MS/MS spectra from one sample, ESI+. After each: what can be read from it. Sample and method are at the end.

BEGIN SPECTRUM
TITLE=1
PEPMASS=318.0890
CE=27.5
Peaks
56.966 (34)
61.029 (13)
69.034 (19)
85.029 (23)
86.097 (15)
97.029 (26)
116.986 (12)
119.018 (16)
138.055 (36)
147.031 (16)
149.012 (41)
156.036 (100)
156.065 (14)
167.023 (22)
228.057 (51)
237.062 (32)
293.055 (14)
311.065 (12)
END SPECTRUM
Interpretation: Precursor loses C6H10O5 to 156.036. Small ions: 138.055 C7H8NO2+, 97.029 C5H5O2+, 86.097 C5H12N+. Formula: undetermined. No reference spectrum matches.

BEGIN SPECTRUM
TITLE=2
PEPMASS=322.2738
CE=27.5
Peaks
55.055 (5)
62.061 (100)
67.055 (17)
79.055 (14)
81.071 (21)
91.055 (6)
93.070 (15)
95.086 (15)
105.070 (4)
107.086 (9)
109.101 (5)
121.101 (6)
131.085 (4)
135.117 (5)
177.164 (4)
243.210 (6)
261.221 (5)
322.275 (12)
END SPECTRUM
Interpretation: Tentatively the lipid NAE 18:3 (C20H35NO2, [M+H]+).
Peak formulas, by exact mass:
- m/z 322.275 C20H36NO2+ (precursor)
- m/z 261.221 C18H29O+ (loss of C2H7NO)
- m/z 243.210 C18H27+ (loss of C2H9NO2)
- m/z 135.117 C10H15+
- m/z 131.085 C10H11+
- m/z 121.101 C9H13+
- m/z 109.101 C8H13+
- m/z 107.086 C8H11+
- m/z 105.070 C8H9+
- m/z 95.086 C7H11+
- m/z 93.070 C7H9+
- m/z 91.055 C7H7+
- m/z 81.071 C6H9+
- m/z 79.055 C6H7+
- m/z 67.055 C5H7+
- m/z 62.061 C2H8NO+
- m/z 55.055 C4H7+

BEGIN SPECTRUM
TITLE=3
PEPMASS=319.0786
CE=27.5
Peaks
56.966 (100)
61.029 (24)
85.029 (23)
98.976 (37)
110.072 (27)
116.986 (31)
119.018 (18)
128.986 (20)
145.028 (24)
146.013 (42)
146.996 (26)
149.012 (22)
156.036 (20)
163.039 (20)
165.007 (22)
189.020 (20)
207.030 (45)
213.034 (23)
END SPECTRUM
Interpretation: Small ions: 110.072 C5H8N3+. Commonly read as 110.072 (histidine immonium), though other structures fit. Formula: undetermined. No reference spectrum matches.

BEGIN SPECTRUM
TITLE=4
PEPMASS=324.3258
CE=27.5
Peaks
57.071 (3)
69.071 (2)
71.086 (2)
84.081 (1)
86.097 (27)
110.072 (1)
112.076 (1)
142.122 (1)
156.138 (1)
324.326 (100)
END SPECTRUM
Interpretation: Tentatively 1-piperidin-1-ylhexadecan-1-one, CCCCCCCCCCCCCCCC(=O)N1CCCCC1 or a related isomer (C21H41NO, [M+H]+).
Peak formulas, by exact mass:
- m/z 324.326 C21H42NO+ (precursor)
- m/z 86.097 C5H12N+
- m/z 71.086 C5H11+
- m/z 69.071 C5H9+
- m/z 57.071 C4H9+
Ranked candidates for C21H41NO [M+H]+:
- 1-piperidin-1-ylhexadecan-1-one, CCCCCCCCCCCCCCCC(=O)N1CCCCC1, p=66%
- none of these, p=34%

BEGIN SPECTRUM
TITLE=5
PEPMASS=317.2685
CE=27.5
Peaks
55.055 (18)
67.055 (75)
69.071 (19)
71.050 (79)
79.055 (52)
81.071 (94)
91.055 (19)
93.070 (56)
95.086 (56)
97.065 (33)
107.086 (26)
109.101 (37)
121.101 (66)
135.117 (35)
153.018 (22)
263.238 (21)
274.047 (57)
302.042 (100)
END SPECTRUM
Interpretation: Ion C18H37O4+, likely [M+H]+ of C18H36O4; structure open.
Peak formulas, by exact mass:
- m/z 263.238 C18H31O+ (loss of 3 H2O)
- m/z 135.117 C10H15+
- m/z 121.101 C9H13+
- m/z 109.101 C8H13+
- m/z 107.086 C8H11+
- m/z 97.065 C6H9O+
- m/z 95.086 C7H11+
- m/z 93.070 C7H9+
- m/z 91.055 C7H7+
- m/z 81.071 C6H9+
- m/z 79.055 C6H7+
- m/z 71.050 C4H7O+
- m/z 69.071 C5H9+
- m/z 67.055 C5H7+
- m/z 55.055 C4H7+

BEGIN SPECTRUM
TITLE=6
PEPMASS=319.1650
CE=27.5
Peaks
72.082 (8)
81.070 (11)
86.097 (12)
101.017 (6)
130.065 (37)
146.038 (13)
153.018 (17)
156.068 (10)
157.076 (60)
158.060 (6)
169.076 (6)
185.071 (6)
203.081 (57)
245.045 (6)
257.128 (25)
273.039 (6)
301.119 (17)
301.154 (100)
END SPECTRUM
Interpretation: Ion C17H23N2O4+, likely [M+H]+ of C17H22N2O4; structure open.
Peak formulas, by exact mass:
- m/z 257.128 C15H17N2O2+ (loss of C2H6O2)
- m/z 203.081 C11H11N2O2+
- m/z 185.071 C11H9N2O+
- m/z 169.076 C11H9N2+
- m/z 158.060 C10H8NO+
- m/z 157.076 C10H9N2+
- m/z 153.018 C7H5O4+
- m/z 130.065 C9H8N+
- m/z 86.097 C5H12N+
- m/z 81.070 C6H9+
- m/z 72.082 C4H10N+

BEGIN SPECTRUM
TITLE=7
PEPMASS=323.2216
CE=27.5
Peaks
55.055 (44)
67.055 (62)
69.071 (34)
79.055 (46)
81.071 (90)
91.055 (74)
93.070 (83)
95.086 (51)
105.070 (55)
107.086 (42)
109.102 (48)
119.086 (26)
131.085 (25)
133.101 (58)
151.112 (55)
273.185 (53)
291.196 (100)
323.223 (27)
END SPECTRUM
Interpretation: Tentatively the lipid FA 18:4;O2 methyl ester (C19H30O4, [M+H]+).
Peak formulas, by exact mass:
- m/z 323.223 C19H31O4+ (precursor)
- m/z 291.196 C18H27O3+ (loss of CH4O)
- m/z 273.185 C18H25O2+ (loss of CH6O2)
- m/z 151.112 C10H15O+
- m/z 133.101 C10H13+
- m/z 131.085 C10H11+
- m/z 119.086 C9H11+
- m/z 109.102 C8H13+
- m/z 107.086 C8H11+
- m/z 105.070 C8H9+
- m/z 95.086 C7H11+
- m/z 93.070 C7H9+
- m/z 91.055 C7H7+
- m/z 81.071 C6H9+
- m/z 79.055 C6H7+
- m/z 69.071 C5H9+
- m/z 67.055 C5H7+
- m/z 55.055 C4H7+

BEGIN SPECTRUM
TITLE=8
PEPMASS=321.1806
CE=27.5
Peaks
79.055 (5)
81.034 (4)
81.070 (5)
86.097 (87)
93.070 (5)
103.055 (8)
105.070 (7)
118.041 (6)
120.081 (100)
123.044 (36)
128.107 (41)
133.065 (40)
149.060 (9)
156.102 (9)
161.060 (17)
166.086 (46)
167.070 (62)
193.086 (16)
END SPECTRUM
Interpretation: Tentatively CC(=O)NC(CC(C)C)C(=O)NC(Cc1ccccc1)C(=O)O or a related isomer (C17H24N2O4, [M+H]+). Class: Carboxylic acids and derivatives.
Peak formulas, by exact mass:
- m/z 193.086 C11H13O3+
- m/z 167.070 C9H11O3+
- m/z 166.086 C9H12NO2+
- m/z 161.060 C10H9O2+
- m/z 156.102 C8H14NO2+
- m/z 149.060 C9H9O2+
- m/z 133.065 C9H9O+
- m/z 128.107 C7H14NO+
- m/z 123.044 C7H7O2+
- m/z 120.081 C8H10N+
- m/z 105.070 C8H9+
- m/z 103.055 C8H7+
- m/z 93.070 C7H9+
- m/z 86.097 C5H12N+
- m/z 81.070 C6H9+
- m/z 81.034 C5H5O+
- m/z 79.055 C6H7+
Ranked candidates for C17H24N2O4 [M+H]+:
- CC(=O)NC(CC(C)C)C(=O)NC(Cc1ccccc1)C(=O)O, p=26%
- CC(=O)NC(Cc1ccccc1)C(=O)NC(CC(C)C)C(=O)O, p=5%
- none of these, p=69%

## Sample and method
Source given for the study: Sesbania cannabina
Instrument: Q Exactive
Title: Reference metabolome of Sesbania cannabina, several tissues, redundant spectra removed
